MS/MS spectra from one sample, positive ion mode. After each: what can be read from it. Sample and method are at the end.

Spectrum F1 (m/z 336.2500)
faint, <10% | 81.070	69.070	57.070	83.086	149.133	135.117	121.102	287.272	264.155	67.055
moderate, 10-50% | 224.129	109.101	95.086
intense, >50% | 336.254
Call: Small ions: 135.117 C10H15+, 121.102 C9H13+, 109.101 C8H13+, 95.086 C7H11+, 83.086 C6H11+, 81.070 C6H9+, 69.070 C5H9+, 67.055 C5H7+, 57.070 C4H9+. No formula scored well. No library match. RT 5.4 min.

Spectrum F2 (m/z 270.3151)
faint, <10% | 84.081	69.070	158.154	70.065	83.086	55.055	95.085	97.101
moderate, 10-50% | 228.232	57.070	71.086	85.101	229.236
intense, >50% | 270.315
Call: Ion formula C18H40N+; adduct and structure open. Class: Organonitrogen compounds. Confidence 1.00. RT 5.4 min.
Assigned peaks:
m/z 55.055 C4H7+
m/z 57.070 C4H9+
m/z 69.070 C5H9+
m/z 71.086 C5H11+ (C13H29N lost)
m/z 83.086 C6H11+ (C12H29N lost)
m/z 85.101 C6H13+ (C12H27N lost)
m/z 97.101 C7H13+ (C11H27N lost)
m/z 270.315 precursor

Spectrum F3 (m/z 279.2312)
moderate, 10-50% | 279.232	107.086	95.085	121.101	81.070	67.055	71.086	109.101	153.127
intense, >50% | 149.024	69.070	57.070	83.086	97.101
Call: Ion formula C18H31O2+; adduct and structure open. Class: Fatty Acyls. Confidence 1.00. RT 5.4 min.
Assigned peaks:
m/z 57.070 C4H9+
m/z 67.055 C5H7+
m/z 69.070 C5H9+
m/z 71.086 C5H11+
m/z 81.070 C6H9+ (C12H22O2 lost)
m/z 83.086 C6H11+ (C12H20O2 lost)
m/z 95.085 C7H11+ (C11H20O2 lost)
m/z 97.101 C7H13+ (C11H18O2 lost)
m/z 107.086 C8H11+ (C10H20O2 lost)
m/z 109.101 C8H13+ (C10H18O2 lost)
m/z 121.101 C9H13+ (C9H18O2 lost)
m/z 153.127 C10H17O+ (C8H14O lost)
m/z 279.232 precursor

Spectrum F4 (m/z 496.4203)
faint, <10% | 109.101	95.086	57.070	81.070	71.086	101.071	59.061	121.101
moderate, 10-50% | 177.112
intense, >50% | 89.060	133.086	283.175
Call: Likely formula C26H54O7 ([M+NH4]+, ion C26H58NO7+). Class: Organooxygen compounds. Confidence 0.90. RT 5.4 min.
Assigned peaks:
m/z 57.070 C4H9+
m/z 81.070 C6H9+
m/z 95.086 C7H11+
m/z 109.101 C8H13+
m/z 283.175 C12H27O7+
Ranked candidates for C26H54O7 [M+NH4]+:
3,6,9,12,15,18-Hexaoxadotriacontan-1-ol, CCCCCCCCCCCCCCOCCOCCOCCOCCOCCOCCO (30%)
CCCCCCCCCCCCC(C)OCCOCCOCCOCCOCCOCCO (in silico) (7%)
none of these (63%)

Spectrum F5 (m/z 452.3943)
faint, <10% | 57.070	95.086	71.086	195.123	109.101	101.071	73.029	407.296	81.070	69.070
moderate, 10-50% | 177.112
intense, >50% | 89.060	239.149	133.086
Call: Likely CCCCCCCCCCCCCCOCCOCCOCCOCCOCCO or a close isomer (C24H50O6, [M+NH4]+). Class: Organooxygen compounds. Confidence 0.73. RT 5.4 min.
Assigned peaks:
m/z 57.070 C4H9+
m/z 71.086 C5H11+
m/z 73.029 C3H5O2+
m/z 81.070 C6H9+
m/z 95.086 C7H11+
m/z 109.101 C8H13+
m/z 195.123 C8H19O5+
m/z 239.149 C10H23O6+
Ranked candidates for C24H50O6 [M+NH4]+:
CCCCCCCCCCCCCCOCCOCCOCCOCCOCCO (73%)
none of these (27%)

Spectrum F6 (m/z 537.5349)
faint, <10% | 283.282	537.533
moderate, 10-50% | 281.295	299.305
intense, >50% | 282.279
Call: Tentatively N-[2-(hexadecanoylamino)ethyl]hexadecanamide, CCCCCCCCCCCCCCCC(=O)NCCNC(=O)CCCCCCCCCCCCCCC or a related isomer (C34H68N2O2, [M+H]+). Class: Fatty Acyls. Confidence 0.68. RT 5.4 min.
Assigned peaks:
m/z 281.295 C18H37N2+
m/z 282.279 C18H36NO+
m/z 299.305 C18H39N2O+
m/z 537.533 precursor
Ranked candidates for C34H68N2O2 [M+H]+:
N-[2-(hexadecanoylamino)ethyl]hexadecanamide, CCCCCCCCCCCCCCCC(=O)NCCNC(=O)CCCCCCCCCCCCCCC (68%)
none of these (32%)

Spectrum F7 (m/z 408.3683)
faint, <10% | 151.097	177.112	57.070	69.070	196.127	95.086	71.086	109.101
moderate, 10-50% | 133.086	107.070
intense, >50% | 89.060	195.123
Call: Tentatively 2-[2-[2-(2-tetradecoxyethoxy)ethoxy]ethoxy]ethanol, CCCCCCCCCCCCCCOCCOCCOCCOCCO or a related isomer (C22H46O5, [M+NH4]+). Class: Organooxygen compounds. Confidence 0.64. RT 5.4 min.
Assigned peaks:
m/z 57.070 C4H9+
m/z 69.070 C5H9+
m/z 95.086 C7H11+
m/z 107.070 C4H11O3+
m/z 151.097 C6H15O4+
m/z 195.123 C8H19O5+
Ranked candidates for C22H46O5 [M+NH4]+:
2-[2-[2-(2-tetradecoxyethoxy)ethoxy]ethoxy]ethanol, CCCCCCCCCCCCCCOCCOCCOCCOCCO (64%)
none of these (36%)

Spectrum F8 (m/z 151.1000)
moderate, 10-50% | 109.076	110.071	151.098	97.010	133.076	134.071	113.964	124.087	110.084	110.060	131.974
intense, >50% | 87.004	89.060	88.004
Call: Small ions: 124.087 C6H10N3+. No formula scored well. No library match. RT 5.4 min.

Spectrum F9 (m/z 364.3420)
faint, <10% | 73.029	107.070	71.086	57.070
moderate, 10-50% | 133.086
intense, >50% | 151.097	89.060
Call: Tentatively 2-[2-(2-tetradecoxyethoxy)ethoxy]ethanol, CCCCCCCCCCCCCCOCCOCCOCCO or a related isomer (C20H42O4, [M+NH4]+). Class: Organooxygen compounds. Confidence 0.59. RT 5.4 min.
Assigned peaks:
m/z 57.070 C4H9+
m/z 71.086 C5H11+
m/z 73.029 C3H5O2+
m/z 107.070 C4H11O3+
m/z 151.097 C6H15O4+
Ranked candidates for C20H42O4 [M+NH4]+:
2-[2-(2-tetradecoxyethoxy)ethoxy]ethanol, CCCCCCCCCCCCCCOCCOCCOCCO (59%)
none of these (41%)

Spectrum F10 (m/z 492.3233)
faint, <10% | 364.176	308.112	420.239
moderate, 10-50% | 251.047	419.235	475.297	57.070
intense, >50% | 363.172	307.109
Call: Tentatively bis(2,4-ditert-butylphenyl) hydrogen phosphate, CC(C)(C)c1ccc(OP(=O)(O)Oc2ccc(C(C)(C)C)cc2C(C)(C)C)c(C(C)(C)C)c1 (C28H43O4P, [M+NH4]+). Class: Organic phosphoric acids and derivatives. Confidence 0.64. RT 5.4 min.
Assigned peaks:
m/z 57.070 C4H9+
m/z 251.047 C12H12O4P+
m/z 307.109 C16H20O4P+ (C12H27N lost)
m/z 363.172 C20H28O4P+ (C8H19N lost)
m/z 419.235 C24H36O4P+ (C4H11N lost)
m/z 475.297 C28H44O4P+ (NH3 lost)
Ranked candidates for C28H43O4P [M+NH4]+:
bis(2,4-ditert-butylphenyl) hydrogen phosphate, CC(C)(C)c1ccc(OP(=O)(O)Oc2ccc(C(C)(C)C)cc2C(C)(C)C)c(C(C)(C)C)c1 (64%)
bis(2,6-ditert-butylphenyl) hydrogen phosphate, CC(C)(C)c1cccc(C(C)(C)C)c1OP(=O)(O)Oc1c(C(C)(C)C)cccc1C(C)(C)C (4%)
bis(3,5-ditert-butylphenyl) hydrogen phosphate, CC(C)(C)c1cc(OP(=O)(O)Oc2cc(C(C)(C)C)cc(C(C)(C)C)c2)cc(C(C)(C)C)c1 (3%)
none of these (29%)

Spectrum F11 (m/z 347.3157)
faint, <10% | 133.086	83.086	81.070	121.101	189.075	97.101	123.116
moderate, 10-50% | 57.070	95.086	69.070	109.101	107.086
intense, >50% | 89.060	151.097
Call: Tentatively 2-[2-(2-tetradecoxyethoxy)ethoxy]ethanol, CCCCCCCCCCCCCCOCCOCCOCCO or a related isomer (C20H42O4, [M+H]+). Class: Organooxygen compounds. Confidence 0.66. RT 5.4 min.
Assigned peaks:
m/z 57.070 C4H9+
m/z 69.070 C5H9+
m/z 81.070 C6H9+
m/z 83.086 C6H11+
m/z 95.086 C7H11+
m/z 97.101 C7H13+
m/z 107.086 C8H11+
m/z 109.101 C8H13+
m/z 121.101 C9H13+
m/z 151.097 C6H15O4+ (C14H28 lost)
Ranked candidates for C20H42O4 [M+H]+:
2-[2-(2-tetradecoxyethoxy)ethoxy]ethanol, CCCCCCCCCCCCCCOCCOCCOCCO (66%)
none of these (34%)

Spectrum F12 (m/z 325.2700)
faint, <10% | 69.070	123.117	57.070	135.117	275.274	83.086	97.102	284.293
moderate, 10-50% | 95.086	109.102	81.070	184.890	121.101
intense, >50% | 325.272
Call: Small ions: 123.117 C9H15+, 121.101 C9H13+, 109.102 C8H13+, 97.102 C7H13+, 95.086 C7H11+, 83.086 C6H11+, 81.070 C6H9+, 69.070 C5H9+, 57.070 C4H9+. No formula scored well. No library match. RT 5.4 min.

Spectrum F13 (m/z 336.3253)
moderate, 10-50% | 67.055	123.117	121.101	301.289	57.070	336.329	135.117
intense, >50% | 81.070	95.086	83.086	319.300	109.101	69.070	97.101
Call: Tentatively the lipid FA 22:2 amide (C22H41NO, [M+H]+). Confidence 0.61. RT 5.4 min.
Assigned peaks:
m/z 57.070 C4H9+
m/z 67.055 C5H7+
m/z 69.070 C5H9+
m/z 81.070 C6H9+
m/z 83.086 C6H11+
m/z 95.086 C7H11+
m/z 97.101 C7H13+
m/z 109.101 C8H13+
m/z 121.101 C9H13+
m/z 123.117 C9H15+
m/z 135.117 C10H15+
m/z 301.289 C22H37+ (H2O + NH3 lost)
m/z 319.300 C22H39O+ (NH3 lost)
m/z 336.329 precursor

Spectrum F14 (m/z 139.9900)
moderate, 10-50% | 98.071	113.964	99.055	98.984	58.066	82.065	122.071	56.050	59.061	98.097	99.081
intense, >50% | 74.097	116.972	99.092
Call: No formula scored well. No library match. RT 5.4 min.

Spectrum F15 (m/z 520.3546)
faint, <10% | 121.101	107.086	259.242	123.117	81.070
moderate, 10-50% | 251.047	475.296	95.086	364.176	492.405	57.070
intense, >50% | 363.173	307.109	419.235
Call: Tentatively bis(2,4-ditert-butylphenyl) ethyl phosphate, CCOP(=O)(Oc1ccc(C(C)(C)C)cc1C(C)(C)C)Oc1ccc(C(C)(C)C)cc1C(C)(C)C (C30H47O4P, [M+NH4]+). Confidence 0.63. RT 5.5 min.
Assigned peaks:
m/z 57.070 C4H9+
m/z 81.070 C6H9+
m/z 95.086 C7H11+
m/z 107.086 C8H11+
m/z 121.101 C9H13+
m/z 123.117 C9H15+
m/z 251.047 C12H12O4P+
m/z 259.242 C19H31+
m/z 307.109 C16H20O4P+
m/z 363.173 C20H28O4P+ (C10H23N lost)
m/z 419.235 C24H36O4P+ (C6H15N lost)
m/z 475.296 C28H44O4P+ (C2H7N lost)
Ranked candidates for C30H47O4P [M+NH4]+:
bis(2,4-ditert-butylphenyl) ethyl phosphate, CCOP(=O)(Oc1ccc(C(C)(C)C)cc1C(C)(C)C)Oc1ccc(C(C)(C)C)cc1C(C)(C)C (63%)
none of these (37%)

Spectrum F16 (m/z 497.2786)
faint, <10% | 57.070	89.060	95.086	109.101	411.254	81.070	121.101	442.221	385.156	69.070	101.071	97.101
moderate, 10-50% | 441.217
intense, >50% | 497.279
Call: Tentative composition C24H41N4O5S+. A better scan would help confirm this. Confidence 0.65. RT 5.5 min.
Assigned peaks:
m/z 57.070 C4H9+
m/z 69.070 C5H9+
m/z 81.070 C6H9+
m/z 95.086 C7H11+
m/z 97.101 C7H13+
m/z 101.071 C4H9N2O+
m/z 109.101 C8H13+
m/z 121.101 C9H13+
m/z 385.156 C16H25N4O5S+ (C8H16 lost)
m/z 411.254 C21H37N3O3S+•
m/z 441.217 C20H33N4O5S+ (C4H8 lost)
m/z 497.279 precursor
Ranked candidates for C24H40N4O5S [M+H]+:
Cc1c(C)c(S(=O)(=O)NC(N)=NCCCC(N)C(=O)OC(C)(C)C)c(C)c2c1OC(C)(C)CC2 (36%)
none of these (64%)

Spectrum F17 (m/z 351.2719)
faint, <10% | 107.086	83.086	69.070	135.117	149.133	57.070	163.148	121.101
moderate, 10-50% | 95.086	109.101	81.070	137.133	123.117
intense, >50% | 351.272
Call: Small ions: 163.148 C12H19+, 149.133 C11H17+, 137.133 C10H17+, 135.117 C10H15+, 123.117 C9H15+, 121.101 C9H13+, 109.101 C8H13+, 107.086 C8H11+, 95.086 C7H11+, 83.086 C6H11+, 81.070 C6H9+, 69.070 C5H9+, 57.070 C4H9+. Candidate ion formulas, none certain: C22H39OS+ 0.09. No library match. RT 5.5 min.

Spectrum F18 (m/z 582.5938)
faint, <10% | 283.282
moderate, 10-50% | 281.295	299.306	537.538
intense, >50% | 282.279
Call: Tentatively N-[2-(hexadecanoylamino)ethyl]octadecanamide, CCCCCCCCCCCCCCCCCC(=O)NCCNC(=O)CCCCCCCCCCCCCCC or a related isomer (C36H72N2O2, [M+NH4]+). Confidence 0.52. RT 5.5 min.
Assigned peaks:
m/z 281.295 C18H37N2+
m/z 282.279 C18H36NO+
m/z 299.306 C18H39N2O+
m/z 537.538 C34H69N2O2+ (C2H7N lost)
Ranked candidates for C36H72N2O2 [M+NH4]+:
N-[2-(hexadecanoylamino)ethyl]octadecanamide, CCCCCCCCCCCCCCCCCC(=O)NCCNC(=O)CCCCCCCCCCCCCCC (52%)
none of these (48%)

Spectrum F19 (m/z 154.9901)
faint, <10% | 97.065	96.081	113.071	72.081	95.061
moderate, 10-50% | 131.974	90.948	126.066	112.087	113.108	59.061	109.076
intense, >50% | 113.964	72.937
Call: Probably not a sample metabolite as such: iron adduct ion, FeC4H7N2O+. Confidence 0.94. RT 5.5 min.

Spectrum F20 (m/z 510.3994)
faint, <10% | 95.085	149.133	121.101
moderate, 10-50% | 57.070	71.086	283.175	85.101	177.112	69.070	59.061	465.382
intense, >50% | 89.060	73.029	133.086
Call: Tentative composition C26H56NO8+. Confidence 0.58. RT 5.5 min.
Assigned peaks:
m/z 57.070 C4H9+
m/z 69.070 C5H9+
m/z 71.086 C5H11+
m/z 73.029 C3H5O2+
m/z 85.101 C6H13+
m/z 89.060 C4H9O2+
m/z 95.085 C7H11+
m/z 121.101 C9H13+
m/z 133.086 C6H13O3+
m/z 149.133 C11H17+
m/z 177.112 C8H17O4+
m/z 283.175 C12H27O7+

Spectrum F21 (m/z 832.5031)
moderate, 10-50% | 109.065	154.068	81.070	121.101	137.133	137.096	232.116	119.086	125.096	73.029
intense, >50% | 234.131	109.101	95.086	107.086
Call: Small ions: 137.133 C10H17+, 137.096 C9H13O+, 121.101 C9H13+, 119.086 C9H11+, 109.101 C8H13+, 109.065 C7H9O+, 107.086 C8H11+, 95.086 C7H11+, 81.070 C6H9+, 73.029 C3H5O2+. No formula scored well. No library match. RT 5.5 min.

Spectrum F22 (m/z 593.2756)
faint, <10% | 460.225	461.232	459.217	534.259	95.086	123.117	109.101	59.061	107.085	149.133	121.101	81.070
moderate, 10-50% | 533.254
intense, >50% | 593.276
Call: Tentative composition C35H37N4O5+. Confidence 0.70. RT 5.5 min.
Assigned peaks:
m/z 59.061 C2H7N2+
m/z 81.070 C6H9+
m/z 95.086 C7H11+
m/z 107.085 C8H11+
m/z 109.101 C8H13+
m/z 121.101 C9H13+
m/z 123.117 C9H15+
m/z 149.133 C11H17+
m/z 460.225 C27H30N3O4+ (C8H7NO lost)
m/z 533.254 C33H33N4O3+ (C2H4O2 lost)
m/z 593.276 precursor

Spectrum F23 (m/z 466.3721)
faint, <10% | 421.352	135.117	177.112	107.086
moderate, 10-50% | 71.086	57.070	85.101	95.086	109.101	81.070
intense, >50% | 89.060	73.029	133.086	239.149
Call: Likely formula C24H48O7 ([M+NH4]+, ion C24H52NO7+). A better scan would help confirm this. Confidence 0.80. RT 5.6 min.
Assigned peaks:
m/z 57.070 C4H9+
m/z 71.086 C5H11+
m/z 73.029 C3H5O2+
m/z 81.070 C6H9+
m/z 85.101 C6H13+
m/z 95.086 C7H11+
m/z 107.086 C8H11+
m/z 109.101 C8H13+
m/z 135.117 C10H15+
m/z 239.149 C10H23O6+
m/z 421.352 C23H49O6+ (CH3NO lost)
Ranked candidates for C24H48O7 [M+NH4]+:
CCCCCCCCCCCCCOCCOCCOCCOCCOCC(=O)OC (40%)
CCCCCCCCCCCCCOCCOCCOCCOCCOCCC(=O)O (13%)
none of these (47%)

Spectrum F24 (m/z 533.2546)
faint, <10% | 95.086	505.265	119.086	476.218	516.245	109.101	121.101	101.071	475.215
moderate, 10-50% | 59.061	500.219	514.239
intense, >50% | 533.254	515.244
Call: Tentative composition C33H33N4O3+. Confidence 0.57. RT 5.6 min.
Assigned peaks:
m/z 59.061 C2H7N2+
m/z 95.086 C7H11+
m/z 101.071 C4H9N2O+
m/z 109.101 C8H13+
m/z 119.086 C9H11+
m/z 121.101 C9H13+
m/z 500.219 C32H28N4O2+•
m/z 514.239 C33H30N4O2+•
m/z 515.244 C33H31N4O2+ (H2O lost)
m/z 533.254 precursor

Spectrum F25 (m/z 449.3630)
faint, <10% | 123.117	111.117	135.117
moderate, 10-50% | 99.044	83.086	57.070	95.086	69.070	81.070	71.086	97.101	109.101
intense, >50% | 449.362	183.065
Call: Ion formula C28H49O4+; adduct and structure open. A better scan would help confirm this. Confidence 0.97. RT 5.6 min.
Assigned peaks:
m/z 57.070 C4H9+
m/z 69.070 C5H9+
m/z 71.086 C5H11+
m/z 81.070 C6H9+
m/z 83.086 C6H11+
m/z 95.086 C7H11+
m/z 97.101 C7H13+
m/z 99.044 C5H7O2+
m/z 109.101 C8H13+
m/z 111.117 C8H15+
m/z 123.117 C9H15+
m/z 135.117 C10H15+
m/z 183.065 C9H11O4+
m/z 449.362 precursor

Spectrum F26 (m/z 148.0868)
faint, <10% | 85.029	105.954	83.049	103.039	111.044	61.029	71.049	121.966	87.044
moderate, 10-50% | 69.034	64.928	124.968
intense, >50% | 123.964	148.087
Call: Tentative composition C8H10N3+. A better scan would help confirm this. Some main peaks are unassigned, so the spectrum may be mixed. RT 5.6 min.

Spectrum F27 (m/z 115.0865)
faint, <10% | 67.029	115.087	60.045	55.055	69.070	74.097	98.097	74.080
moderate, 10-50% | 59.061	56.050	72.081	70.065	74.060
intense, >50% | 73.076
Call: Likely formula C5H10N2O ([M+H]+, ion C5H11N2O+). Confidence 0.89. RT 5.6 min.
Assigned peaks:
m/z 55.055 C4H7+ (CH4N2O lost)
m/z 56.050 C3H6N+ (C2H5NO lost)
m/z 59.061 C2H7N2+ (C3H4O lost)
m/z 60.045 C2H6NO+ (C3H5N lost)
m/z 67.029 C3H3N2+ (C2H8O lost)
m/z 70.065 C4H8N+ (CH3NO lost)
m/z 72.081 C4H10N+ (HNCO lost)
m/z 73.076 C3H9N2+ (C2H2O lost)
m/z 74.060 C3H8NO+ (C2H3N lost)
m/z 115.087 precursor
Ranked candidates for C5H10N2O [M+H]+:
N-(1-aminopropylidene)acetamide, CCC(N)=NC(C)=O (6%)
N-ethanimidoyl-N-methylacetamide, CC(=N)N(C)C(C)=O (5%)
none of these (89%)

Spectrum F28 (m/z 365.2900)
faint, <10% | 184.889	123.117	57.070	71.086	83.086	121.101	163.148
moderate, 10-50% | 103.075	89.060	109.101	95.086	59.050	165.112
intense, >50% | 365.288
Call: Candidate ion formulas, none certain: C19H41O6+ 0.74. Top candidate: [M+H]+ of C19H40O6. If C19H41O6+: assigned ions: 165.112 C7H17O4+, 163.148 C12H19+, 123.117 C9H15+, 121.101 C9H13+, 109.101 C8H13+, 103.075 C5H11O2+, 95.086 C7H11+, 89.060 C4H9O2+, 83.086 C6H11+, 71.086 C5H11+, 59.050 C3H7O+, 57.070 C4H9+. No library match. RT 5.6 min.

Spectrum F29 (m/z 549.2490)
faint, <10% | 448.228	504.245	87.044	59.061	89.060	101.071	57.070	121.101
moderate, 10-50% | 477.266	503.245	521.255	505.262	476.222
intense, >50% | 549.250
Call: Tentative composition C33H33N4O4+. Confidence 0.58. RT 5.7 min.
Assigned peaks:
m/z 57.070 C4H9+
m/z 59.061 C2H7N2+
m/z 87.044 C4H7O2+
m/z 101.071 C4H9N2O+
m/z 121.101 C9H13+
m/z 448.228 C31H30NO2+ (C2H3N3O2 lost)
m/z 476.222 C32H30NO3+ (CH3N3O lost)
m/z 477.266 C31H33N4O+ (C2O3 lost)
m/z 503.245 C32H31N4O2+ (CH2O2 lost)
m/z 505.262 C32H33N4O2+ (CO2 lost)
m/z 521.255 C32H33N4O3+ (CO lost)
m/z 549.250 precursor
Ranked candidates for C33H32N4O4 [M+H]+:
C=Cc1c(C)c2cc3nc4c5c6[nH]c(cc7nc(cc1[nH]2)C(C)=C7CC)c(C)c6C(=O)OC5(O)C(=O)CCC4C3C (9%)
C=CC1=C(C)c2cc3[nH]c(c4c5[nH]c(cc6nc(cc1n2)C(C)=C6CC)c(C)c5C(=O)OC4=O)C(CCC=O)C3C (in silico) (5%)
none of these (86%)

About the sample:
Source given for the study: environmental samples
Instrument: Q Exactive
Preparation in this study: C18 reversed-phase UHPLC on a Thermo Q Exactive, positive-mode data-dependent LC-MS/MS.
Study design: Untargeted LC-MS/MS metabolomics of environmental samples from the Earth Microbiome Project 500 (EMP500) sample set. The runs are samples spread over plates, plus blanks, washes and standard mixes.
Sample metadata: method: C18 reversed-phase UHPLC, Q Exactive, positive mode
Data set: EMP 500 Metabolomics
Keywords: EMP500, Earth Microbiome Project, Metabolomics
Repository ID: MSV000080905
